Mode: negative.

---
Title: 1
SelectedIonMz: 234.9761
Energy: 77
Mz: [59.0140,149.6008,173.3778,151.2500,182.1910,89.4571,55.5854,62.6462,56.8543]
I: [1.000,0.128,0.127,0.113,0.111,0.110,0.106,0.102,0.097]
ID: Reads as inorganic or metal-containing ion. A better scan would help confirm this. (p = 0.78). tR 365 s.

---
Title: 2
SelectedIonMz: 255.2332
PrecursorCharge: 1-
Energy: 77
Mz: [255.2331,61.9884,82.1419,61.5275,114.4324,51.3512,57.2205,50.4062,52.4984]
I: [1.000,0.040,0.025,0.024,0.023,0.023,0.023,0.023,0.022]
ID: The ion is C16H31O2-. A better scan would help confirm this. tR 366 s.

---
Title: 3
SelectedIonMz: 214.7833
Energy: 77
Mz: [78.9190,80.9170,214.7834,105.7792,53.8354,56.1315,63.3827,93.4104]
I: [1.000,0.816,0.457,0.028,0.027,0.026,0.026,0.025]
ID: Reads as inorganic or metal-containing ion. A better scan would help confirm this. (p = 0.78). tR 366 s.

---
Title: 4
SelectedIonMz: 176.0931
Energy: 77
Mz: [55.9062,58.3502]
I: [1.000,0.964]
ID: The ion is C7H14NO4-. A better scan would help confirm this. Much of the strong signal is not assigned to this ion. tR 366 s.

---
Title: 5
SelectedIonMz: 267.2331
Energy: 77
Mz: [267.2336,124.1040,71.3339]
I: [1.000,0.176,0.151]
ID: The ion is C17H31O2-. A better scan would help confirm this. tR 366 s.

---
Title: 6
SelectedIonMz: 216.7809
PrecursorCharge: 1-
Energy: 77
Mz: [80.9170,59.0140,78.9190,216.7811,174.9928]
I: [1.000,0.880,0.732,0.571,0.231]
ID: Reads as inorganic or metal-containing ion. (p = 0.80) The spectrum may be mixed. tR 367 s.

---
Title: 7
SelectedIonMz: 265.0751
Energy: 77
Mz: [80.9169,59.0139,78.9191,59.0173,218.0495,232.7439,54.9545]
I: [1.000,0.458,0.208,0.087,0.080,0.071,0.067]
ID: Tentative composition C10H17O6S-. A better scan would help confirm this. Much of the strong signal is not assigned to this ion. tR 368 s.

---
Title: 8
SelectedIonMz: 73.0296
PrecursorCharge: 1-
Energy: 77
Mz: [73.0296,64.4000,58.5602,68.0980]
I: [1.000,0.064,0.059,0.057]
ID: The ion is C3H5O2-. A better scan would help confirm this. tR 368 s.

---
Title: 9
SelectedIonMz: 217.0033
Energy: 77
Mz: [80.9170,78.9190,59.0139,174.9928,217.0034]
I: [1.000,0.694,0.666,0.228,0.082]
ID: No formula scored well. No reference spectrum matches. The spectrum may be mixed. tR 369 s.

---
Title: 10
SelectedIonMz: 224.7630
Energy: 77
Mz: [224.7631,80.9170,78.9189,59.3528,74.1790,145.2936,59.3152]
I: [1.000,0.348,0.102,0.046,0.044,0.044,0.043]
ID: Reads as inorganic or metal-containing ion. A better scan would help confirm this. (p = 0.78). tR 369 s.

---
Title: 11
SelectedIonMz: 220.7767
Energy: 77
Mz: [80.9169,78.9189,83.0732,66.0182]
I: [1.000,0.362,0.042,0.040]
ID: Reads as inorganic or metal-containing ion. (p = 0.65) The spectrum may be mixed. tR 370 s.

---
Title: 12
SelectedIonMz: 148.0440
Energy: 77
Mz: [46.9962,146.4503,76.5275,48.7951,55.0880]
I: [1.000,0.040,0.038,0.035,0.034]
label: ["CH3S-",null,null,null,null]
ID: Tentatively Methionine, CSCCC(N)C(=O)O or a related isomer (C5H11NO2S, [M-H]-). A better scan would help confirm this. (p = 0.58). tR 370 s.
Possible structures for C5H11NO2S [M-H]- (probability): Methionine, CSCCC(N)C(=O)O 0.43 | other 0.57

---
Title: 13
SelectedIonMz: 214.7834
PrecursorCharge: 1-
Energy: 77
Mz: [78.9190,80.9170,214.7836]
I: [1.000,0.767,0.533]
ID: Reads as inorganic or metal-containing ion. A better scan would help confirm this. (p = 0.78). tR 370 s.

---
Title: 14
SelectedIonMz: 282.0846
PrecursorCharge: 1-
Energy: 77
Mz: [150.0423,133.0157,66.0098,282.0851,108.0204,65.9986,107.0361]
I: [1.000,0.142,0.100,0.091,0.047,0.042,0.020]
label: ["C5H4N5O- (*n1cnc2c(=O)[nH]c(N)nc21)",null,null,"C10H12N5O5- precursor","C4H2N3O-","C3NO-",null]
ID: Likely Guanosine, Nc1nc2c(ncn2C2OC(CO)C(O)C2O)c(=O)[nH]1 (C10H13N5O5, [M-H]-). Class: Purine nucleosides. (p = 0.83). tR 370 s.
Possible structures for C10H13N5O5 [M-H]- (probability): Guanosine, Nc1nc2c(ncn2C2OC(CO)C(O)C2O)c(=O)[nH]1 0.83 | other 0.17

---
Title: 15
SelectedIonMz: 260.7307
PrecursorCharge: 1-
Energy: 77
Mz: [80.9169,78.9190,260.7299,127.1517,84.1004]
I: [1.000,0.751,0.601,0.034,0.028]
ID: Reads as inorganic or metal-containing ion. (p = 0.65). tR 371 s.

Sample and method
Sample origin: Escherichia coli
Acquired on: Thermo Orbitrap Exploris 240
Preparation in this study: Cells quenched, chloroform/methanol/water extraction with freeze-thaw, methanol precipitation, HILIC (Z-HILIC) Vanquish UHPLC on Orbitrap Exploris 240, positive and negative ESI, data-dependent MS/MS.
Dose: 4x MIC
Strain: clinical isolate
Material: bacterial cell pellet
Time: 2 h
Data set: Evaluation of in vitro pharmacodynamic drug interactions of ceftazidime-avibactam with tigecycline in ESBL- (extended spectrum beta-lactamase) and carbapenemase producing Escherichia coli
